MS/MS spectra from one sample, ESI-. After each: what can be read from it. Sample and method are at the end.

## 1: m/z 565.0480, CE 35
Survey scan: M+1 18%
69.907, 11
78.959, 61 = O3P-
96.969, 34 = H2O4P-
149.980, 15
158.925, 20
171.040, 12 = C6H7N2O4-
211.001, 15 = C5H8O7P-
225.945, 12
238.067, 14
242.817, 12
246.099, 13 = C10H16NO6-
247.998, 11
272.955, 14
298.161, 13
323.028, 100 = C9H12N2O9P-
379.247, 13
435.983, 12 = C13H12NO12P2-
466.774, 13
565.047, 41 = precursor
Interpretation: [M-H]- of C15H24N2O17P2; a weak lead is O=c1ccn(C2OC(COP(=O)(O)OP(=O)(O)OC3C(O)C(O)C(O)C(O)C3O)C(O)C2O)c(=O)[nH]1 or something close to it. Estimated probability 0.51. Retention 1.6 min.
Chance of each structure for C15H24N2O17P2 [M-H]-: Uridine diphosphate glucose, O=c1nc(O)ccn1C1OC(COP(=O)(O)OP(=O)(O)OC2OC(CO)C(O)C(O)C2O)C(O)C1O: 0.30; O=CC(O)C(O)C(O)C(CO)OP(=O)(OCC1OC(n2ccc(=O)[nH]c2=O)C(O)C1O)OP(=O)(O)O: 0.12; O=c1ccn(C2OC(COP(=O)(O)OP(=O)(O)OC3OC(C(O)CO)C(O)C3O)C(O)C2O)c(=O)[nH]1: 0.11; O=c1ccn(C2OC(COP(=O)(O)OP(=O)(O)OCC3(O)OC(CO)C(O)C3O)C(O)C2O)c(=O)[nH]1: 0.07; O=c1ccn(C2OC(COP(=O)(O)OP(=O)(O)OC3C(O)C(O)C(O)C(O)C3O)C(O)C2O)c(=O)[nH]1: 0.06; other: 0.34

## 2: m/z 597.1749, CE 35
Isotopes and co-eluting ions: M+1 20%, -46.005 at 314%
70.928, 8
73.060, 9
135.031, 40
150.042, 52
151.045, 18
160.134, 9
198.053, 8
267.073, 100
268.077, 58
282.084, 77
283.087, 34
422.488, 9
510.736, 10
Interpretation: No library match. No confident formula. Retention 4.0 min.

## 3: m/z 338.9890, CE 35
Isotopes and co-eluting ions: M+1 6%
54.045, 9
55.094, 8
64.511, 9
72.275, 9
78.959, 51 = O3P-
89.422, 8
93.508, 8
96.969, 100 = H2O4P-
159.509, 8
173.543, 13
182.553, 9
Interpretation: C6H13O12P2-; most likely C6H14O12P2 as [M-H]-. No structure assigned. Estimated probability 0.85. Retention 4.1 min.
Chance of each structure for C6H14O12P2 [M-H]-: 1,6-di-O-phosphono-fructose, O=C(COP(=O)(O)O)C(O)C(O)C(O)COP(=O)(O)O: 0.30; Fructose 2,6-bisphosphate, O=P(O)(O)OCC1OC(CO)(OP(=O)(O)O)C(O)C1O: 0.15; Fosfructose, O=P(O)(O)OCC1OC(O)(COP(=O)(O)O)C(O)C1O: 0.14; Glucose-1,6-diphosphate, O=P(O)(O)OCC1OC(OP(=O)(O)O)C(O)C(O)C1O: 0.10; Inositol 3,4-bisphosphate, O=P(O)(O)OC1C(O)C(O)C(O)C(O)C1OP(=O)(O)O: 0.04; other: 0.27

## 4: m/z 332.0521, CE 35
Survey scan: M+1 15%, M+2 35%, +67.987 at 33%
64.084, 38
74.035, 33
89.024, 48 = C3H5O3-
91.006, 35
142.998, 37 = C5H3O5-
149.976, 42
150.003, 42 = CH5NNaO6-
177.079, 37 = C10H11NO2-•
274.093, 100 = C11H16NO7- (ClNa lost)
Interpretation: Ion formula probably C11H16ClNNaO7-. This ion alone may not settle the call. Estimated probability 0.89. Retention 4.4 min.

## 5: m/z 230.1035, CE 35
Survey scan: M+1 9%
58.029, 48 = C2H4NO-
62.891, 31
65.081, 33
79.090, 33
93.953, 36
108.081, 100 = C7H10N-
133.939, 33
170.082, 59 = C8H12NO3- (C2H4O2 lost)
184.951, 51
188.093, 37 = C8H14NO4- (C2H2O lost)
230.104, 82 = precursor
Interpretation: Ion formula probably C10H16NO5-. Estimated probability 0.83. Retention 4.5 min.

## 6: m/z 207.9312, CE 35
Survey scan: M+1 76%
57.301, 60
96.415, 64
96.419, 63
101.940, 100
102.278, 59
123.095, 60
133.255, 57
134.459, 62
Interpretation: Likely inorganic or metal-containing ion. A better scan would help confirm this. Estimated probability 0.78. Retention 7.5 min.

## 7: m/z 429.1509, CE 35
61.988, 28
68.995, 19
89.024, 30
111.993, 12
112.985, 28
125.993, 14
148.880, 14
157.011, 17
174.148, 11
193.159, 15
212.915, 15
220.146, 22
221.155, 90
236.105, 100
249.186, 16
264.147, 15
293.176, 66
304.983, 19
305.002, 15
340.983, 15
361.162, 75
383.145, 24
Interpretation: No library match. No confident formula. The spectrum may be mixed. Retention 9.6 min.

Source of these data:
Organism or sample type: Vibrio cholerae
Acquired on: Thermo Fusion Orbitrap
Study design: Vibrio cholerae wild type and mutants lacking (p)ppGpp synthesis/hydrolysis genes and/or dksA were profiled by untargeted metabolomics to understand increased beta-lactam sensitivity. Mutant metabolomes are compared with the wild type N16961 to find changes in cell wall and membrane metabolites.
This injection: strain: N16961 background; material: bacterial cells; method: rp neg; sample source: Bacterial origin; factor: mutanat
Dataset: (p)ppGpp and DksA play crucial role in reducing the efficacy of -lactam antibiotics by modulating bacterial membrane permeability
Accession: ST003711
